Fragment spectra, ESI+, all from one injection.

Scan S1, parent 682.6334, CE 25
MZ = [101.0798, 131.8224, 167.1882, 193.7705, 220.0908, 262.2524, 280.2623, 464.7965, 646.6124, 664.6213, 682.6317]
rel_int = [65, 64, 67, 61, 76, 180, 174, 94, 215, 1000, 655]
Ion C42H84NO5+, likely [M+H]+ of C42H83NO5; structure open. Observed at 1330 s.
Peak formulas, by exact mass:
- 682.6317: C42H84NO5+ (precursor)
- 664.6213: C42H82NO4+
- 280.2623: C18H34NO+
- 262.2524: C18H32N+

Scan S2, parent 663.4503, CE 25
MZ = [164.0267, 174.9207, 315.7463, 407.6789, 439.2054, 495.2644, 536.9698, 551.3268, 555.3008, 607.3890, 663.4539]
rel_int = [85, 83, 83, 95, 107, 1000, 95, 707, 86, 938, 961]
Likely Tris(2,4-di-tert-butylphenyl)phosphate, CC(C)(C)c1ccc(OP(=O)(Oc2ccc(C(C)(C)C)cc2C(C)(C)C)Oc2ccc(C(C)(C)C)cc2C(C)(C)C)c(C(C)(C)C)c1 or a close isomer (C42H63O4P, [M+H]+). Likely class: Organic phosphoric acids and derivatives. Observed at 1401 s.
Peak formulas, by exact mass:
- 663.4539: C42H64O4P+ (precursor)
- 607.3890: C38H56O4P+
- 551.3268: C34H48O4P+
- 495.2644: C30H40O4P+
Possible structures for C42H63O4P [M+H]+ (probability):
- 39% Tris(2,4-di-tert-butylphenyl)phosphate, CC(C)(C)c1ccc(OP(=O)(Oc2ccc(C(C)(C)C)cc2C(C)(C)C)Oc2ccc(C(C)(C)C)cc2C(C)(C)C)c(C(C)(C)C)c1
- 4% tris(3,5-ditert-butylphenyl) phosphate, CC(C)(C)c1cc(OP(=O)(Oc2cc(C(C)(C)C)cc(C(C)(C)C)c2)Oc2cc(C(C)(C)C)cc(C(C)(C)C)c2)cc(C(C)(C)C)c1
- 57% something else

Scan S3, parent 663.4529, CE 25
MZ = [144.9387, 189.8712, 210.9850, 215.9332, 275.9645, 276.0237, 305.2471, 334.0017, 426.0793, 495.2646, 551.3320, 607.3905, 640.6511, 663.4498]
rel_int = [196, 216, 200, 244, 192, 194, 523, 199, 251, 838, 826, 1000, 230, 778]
Composition C42H64O4P+; not identified further. Observed at 1301 s.

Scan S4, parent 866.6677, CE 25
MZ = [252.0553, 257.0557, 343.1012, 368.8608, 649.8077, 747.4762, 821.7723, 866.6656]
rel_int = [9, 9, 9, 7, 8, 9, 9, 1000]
Composition C48H93NNaO10+; not identified further. This ion alone may not settle the call. Observed at 1267 s.

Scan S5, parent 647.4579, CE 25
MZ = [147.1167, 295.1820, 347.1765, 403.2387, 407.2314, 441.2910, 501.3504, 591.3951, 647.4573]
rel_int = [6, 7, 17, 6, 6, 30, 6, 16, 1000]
Ion C42H64O3P+, likely [M+H]+ of C42H63O3P; structure open. Observed at 1398 s.

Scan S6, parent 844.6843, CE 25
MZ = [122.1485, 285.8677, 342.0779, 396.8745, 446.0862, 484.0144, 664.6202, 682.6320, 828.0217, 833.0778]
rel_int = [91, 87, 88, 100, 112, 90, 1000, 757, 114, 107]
Probably HexCer 42:1;O4, C48H93NO10, as [M+H]+. Observed at 1261 s.
Peak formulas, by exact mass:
- 682.6320: C42H84NO5+
- 664.6202: C42H82NO4+

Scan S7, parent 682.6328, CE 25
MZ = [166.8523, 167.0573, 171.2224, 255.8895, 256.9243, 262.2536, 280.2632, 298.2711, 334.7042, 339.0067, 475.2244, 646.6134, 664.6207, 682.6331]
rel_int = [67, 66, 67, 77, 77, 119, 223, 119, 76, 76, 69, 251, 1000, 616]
Ion C42H84NO5+, likely [M+H]+ of C42H83NO5; structure open. Likely class: Sphingolipids. A better scan would help confirm this. Observed at 1272 s.
Peak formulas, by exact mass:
- 682.6331: C42H84NO5+ (precursor)
- 664.6207: C42H82NO4+

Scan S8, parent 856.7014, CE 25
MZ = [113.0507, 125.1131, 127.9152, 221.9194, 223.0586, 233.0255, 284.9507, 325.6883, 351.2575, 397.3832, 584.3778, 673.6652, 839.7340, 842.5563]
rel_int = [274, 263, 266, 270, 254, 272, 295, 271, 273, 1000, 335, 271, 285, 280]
Composition C53H94NO7+; not identified further. A better scan would help confirm this. Much of the strong signal is not assigned to this ion. Observed at 1382 s.

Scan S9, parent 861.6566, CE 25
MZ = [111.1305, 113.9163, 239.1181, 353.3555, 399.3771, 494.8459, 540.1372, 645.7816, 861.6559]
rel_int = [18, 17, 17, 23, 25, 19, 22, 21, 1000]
Composition C53H90NaO7+; not identified further. This ion alone may not settle the call. Observed at 1379 s.

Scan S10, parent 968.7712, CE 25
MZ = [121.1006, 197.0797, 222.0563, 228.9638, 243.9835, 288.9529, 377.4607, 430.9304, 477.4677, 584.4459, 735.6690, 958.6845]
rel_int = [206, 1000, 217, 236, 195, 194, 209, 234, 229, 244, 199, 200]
Ion formula probably C63H102NO6+. A better scan would help confirm this. Observed at 1411 s.

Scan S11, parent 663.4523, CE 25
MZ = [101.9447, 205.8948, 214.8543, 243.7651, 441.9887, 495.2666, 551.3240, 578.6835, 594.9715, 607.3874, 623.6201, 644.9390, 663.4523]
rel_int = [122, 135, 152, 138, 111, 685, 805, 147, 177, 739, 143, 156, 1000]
Composition C42H64O4P+; not identified further. A better scan would help confirm this. Observed at 1289 s.

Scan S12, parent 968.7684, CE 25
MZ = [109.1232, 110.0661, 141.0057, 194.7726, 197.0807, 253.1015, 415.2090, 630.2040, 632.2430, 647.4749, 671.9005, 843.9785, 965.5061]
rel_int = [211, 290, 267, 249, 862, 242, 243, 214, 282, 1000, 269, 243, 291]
Ion formula probably C63H102NO6+. Much of the strong signal is not assigned to this ion. Observed at 1416 s.

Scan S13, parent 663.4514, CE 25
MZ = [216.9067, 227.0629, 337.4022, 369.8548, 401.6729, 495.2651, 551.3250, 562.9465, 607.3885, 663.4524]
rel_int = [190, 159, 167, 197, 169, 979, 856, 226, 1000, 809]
Likely Tris(2,4-di-tert-butylphenyl)phosphate, CC(C)(C)c1ccc(OP(=O)(Oc2ccc(C(C)(C)C)cc2C(C)(C)C)Oc2ccc(C(C)(C)C)cc2C(C)(C)C)c(C(C)(C)C)c1 (C42H63O4P, [M+H]+). Observed at 1310 s.

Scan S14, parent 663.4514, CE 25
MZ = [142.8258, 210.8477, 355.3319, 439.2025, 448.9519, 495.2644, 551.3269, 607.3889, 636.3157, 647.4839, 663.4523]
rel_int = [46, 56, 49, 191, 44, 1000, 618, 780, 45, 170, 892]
Likely Tris(2,4-di-tert-butylphenyl)phosphate, CC(C)(C)c1ccc(OP(=O)(Oc2ccc(C(C)(C)C)cc2C(C)(C)C)Oc2ccc(C(C)(C)C)cc2C(C)(C)C)c(C(C)(C)C)c1 or a close isomer (C42H63O4P, [M+H]+). Likely class: Organic phosphoric acids and derivatives. Observed at 1408 s.
Peak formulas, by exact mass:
- 663.4523: C42H64O4P+ (precursor)
- 607.3889: C38H56O4P+
- 551.3269: C34H48O4P+
- 495.2644: C30H40O4P+
Possible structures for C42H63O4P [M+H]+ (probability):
- 39% Tris(2,4-di-tert-butylphenyl)phosphate, CC(C)(C)c1ccc(OP(=O)(Oc2ccc(C(C)(C)C)cc2C(C)(C)C)Oc2ccc(C(C)(C)C)cc2C(C)(C)C)c(C(C)(C)C)c1
- 4% tris(3,5-ditert-butylphenyl) phosphate, CC(C)(C)c1cc(OP(=O)(Oc2cc(C(C)(C)C)cc(C(C)(C)C)c2)Oc2cc(C(C)(C)C)cc(C(C)(C)C)c2)cc(C(C)(C)C)c1
- 57% something else

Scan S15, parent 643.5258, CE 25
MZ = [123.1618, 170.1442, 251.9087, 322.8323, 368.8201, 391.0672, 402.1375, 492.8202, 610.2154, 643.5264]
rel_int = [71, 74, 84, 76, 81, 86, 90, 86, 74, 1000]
Ion formula probably C39H72NaO5+. This ion alone may not settle the call. Observed at 1314 s.

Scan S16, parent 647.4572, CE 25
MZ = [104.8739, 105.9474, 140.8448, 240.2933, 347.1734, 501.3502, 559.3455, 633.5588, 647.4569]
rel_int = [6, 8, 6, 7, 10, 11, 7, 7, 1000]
Composition C42H64O3P+; not identified further. A better scan would help confirm this. Observed at 1394 s.

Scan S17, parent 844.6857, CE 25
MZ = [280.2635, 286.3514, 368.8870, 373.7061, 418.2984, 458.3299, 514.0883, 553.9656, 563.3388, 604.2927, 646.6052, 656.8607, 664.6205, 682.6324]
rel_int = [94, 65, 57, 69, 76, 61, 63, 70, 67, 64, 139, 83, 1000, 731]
Ion C48H94NO10+, likely [M+H]+ of C48H93NO10; structure open. A better scan would help confirm this. Observed at 1264 s.
Peak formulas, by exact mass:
- 682.6324: C42H84NO5+
- 664.6205: C42H82NO4+

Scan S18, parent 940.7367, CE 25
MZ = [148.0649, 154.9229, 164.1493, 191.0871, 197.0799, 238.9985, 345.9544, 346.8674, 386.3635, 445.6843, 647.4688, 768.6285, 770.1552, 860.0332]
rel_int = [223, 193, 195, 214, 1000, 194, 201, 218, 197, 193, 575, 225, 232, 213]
Ion formula probably C61H98NO6+. Observed at 1419 s.

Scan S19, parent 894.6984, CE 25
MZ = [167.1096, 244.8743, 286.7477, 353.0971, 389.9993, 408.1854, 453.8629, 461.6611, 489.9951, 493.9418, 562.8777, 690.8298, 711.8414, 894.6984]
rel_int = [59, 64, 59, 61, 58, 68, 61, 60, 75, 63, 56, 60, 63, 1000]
Composition C50H97NNaO10+; not identified further. This ion alone may not settle the call. Observed at 1339 s.

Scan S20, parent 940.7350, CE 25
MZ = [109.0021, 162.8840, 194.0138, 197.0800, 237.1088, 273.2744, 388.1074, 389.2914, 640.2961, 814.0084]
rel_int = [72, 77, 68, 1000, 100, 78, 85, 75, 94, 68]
Ion formula probably C61H98NO6+. Observed at 1410 s.
Peak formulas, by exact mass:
- 197.0800: C10H13O4+

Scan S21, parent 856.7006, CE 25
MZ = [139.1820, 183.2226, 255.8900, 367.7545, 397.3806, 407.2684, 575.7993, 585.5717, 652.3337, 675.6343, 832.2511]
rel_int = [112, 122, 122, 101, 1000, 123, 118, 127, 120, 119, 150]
[M+NH4]+ of C53H90O7; a weak lead is CCCCCC=CCC=CCCCCCCCC(=O)OCC1OC(OC2CCC3(C)C(=CCC4C3CCC3(C)C(C(C)CCC(CC)C(C)C)CCC43)C2)C(O)C(O)C1O or something close to it. Observed at 1378 s.

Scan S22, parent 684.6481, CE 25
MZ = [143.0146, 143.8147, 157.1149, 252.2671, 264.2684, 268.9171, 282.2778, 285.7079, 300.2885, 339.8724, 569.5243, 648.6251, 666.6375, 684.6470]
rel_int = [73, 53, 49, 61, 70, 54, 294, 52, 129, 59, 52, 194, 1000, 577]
Tentatively the lipid Cer 42:0;O4 (C42H85NO5, [M+H]+). Observed at 1357 s.
Peak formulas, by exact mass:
- 684.6470: C42H86NO5+ (precursor)
- 666.6375: C42H84NO4+
- 648.6251: C42H82NO3+
- 300.2885: C18H38NO2+
- 282.2778: C18H36NO+
- 252.2671: C17H34N+

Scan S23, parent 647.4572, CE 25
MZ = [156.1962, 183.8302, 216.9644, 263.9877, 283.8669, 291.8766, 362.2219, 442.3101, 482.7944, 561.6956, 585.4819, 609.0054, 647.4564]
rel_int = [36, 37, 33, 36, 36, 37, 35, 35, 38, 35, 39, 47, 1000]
Composition C42H64O3P+; not identified further. A better scan would help confirm this. Observed at 1391 s.

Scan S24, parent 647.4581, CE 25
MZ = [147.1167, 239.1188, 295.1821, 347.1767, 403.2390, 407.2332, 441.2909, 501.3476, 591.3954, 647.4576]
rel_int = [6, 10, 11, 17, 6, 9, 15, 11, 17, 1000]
Ion C42H64O3P+, likely [M+H]+ of C42H63O3P; structure open. Likely class: Benzene and substituted derivatives. Observed at 1417 s.
Peak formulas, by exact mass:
- 647.4576: C42H64O3P+ (precursor)
- 501.3476: C31H50O3P+
- 347.1767: C27H23+
- 147.1167: C11H15+

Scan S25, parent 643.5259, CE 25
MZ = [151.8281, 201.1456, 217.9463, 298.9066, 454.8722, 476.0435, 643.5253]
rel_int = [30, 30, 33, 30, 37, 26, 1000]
Likely inorganic or metal-containing ion. Observed at 1308 s.

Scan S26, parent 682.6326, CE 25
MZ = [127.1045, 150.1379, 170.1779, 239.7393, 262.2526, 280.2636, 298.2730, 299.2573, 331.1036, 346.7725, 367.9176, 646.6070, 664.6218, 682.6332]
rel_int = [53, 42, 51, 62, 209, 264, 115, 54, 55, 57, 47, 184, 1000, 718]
Ion C42H84NO5+, likely [M+H]+ of C42H83NO5; structure open. Observed at 1269 s.
Peak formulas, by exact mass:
- 682.6332: C42H84NO5+ (precursor)
- 664.6218: C42H82NO4+
- 299.2573: C18H35O3+
- 298.2730: C18H36NO2+
- 262.2526: C18H32N+

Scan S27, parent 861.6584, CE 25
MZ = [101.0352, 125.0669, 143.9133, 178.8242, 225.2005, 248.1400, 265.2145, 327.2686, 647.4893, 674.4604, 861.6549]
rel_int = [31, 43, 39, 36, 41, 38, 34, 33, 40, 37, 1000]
Ion formula probably C53H90NaO7+. This ion alone may not settle the call. Observed at 1383 s.

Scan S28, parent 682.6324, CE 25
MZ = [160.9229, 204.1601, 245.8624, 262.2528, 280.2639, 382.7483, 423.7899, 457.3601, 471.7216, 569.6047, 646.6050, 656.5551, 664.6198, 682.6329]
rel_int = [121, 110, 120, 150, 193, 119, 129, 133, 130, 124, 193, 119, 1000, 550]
Composition C42H84NO5+; not identified further. A better scan would help confirm this. Observed at 1337 s.

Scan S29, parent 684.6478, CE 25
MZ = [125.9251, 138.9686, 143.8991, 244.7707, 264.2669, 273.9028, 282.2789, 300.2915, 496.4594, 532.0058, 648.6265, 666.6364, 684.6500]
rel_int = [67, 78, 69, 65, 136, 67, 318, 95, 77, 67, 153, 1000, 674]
Tentatively the lipid Cer 42:0;O4 (C42H85NO5, [M+H]+). Observed at 1366 s.
Peak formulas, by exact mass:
- 684.6500: C42H86NO5+ (precursor)
- 666.6364: C42H84NO4+
- 648.6265: C42H82NO3+
- 264.2669: C18H34N+

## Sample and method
Organism or sample type: Hevea collina
Acquired on: Thermo LTQ XL
Study design: Latex lipidomes of six Hevea species and varieties were compared to find lipid differences that may underlie latex properties. H. brasiliensis was compared with related Hevea species, using three biological replicates per sample.
Method: positive mode, reversed phase C18
Material: latex
Sample: sample source: Latex; species: H. collina; chromatography: Reversed phase; CERI L-column3 C18 Metal-Free column (100 x 2mm, 2µm)
Study: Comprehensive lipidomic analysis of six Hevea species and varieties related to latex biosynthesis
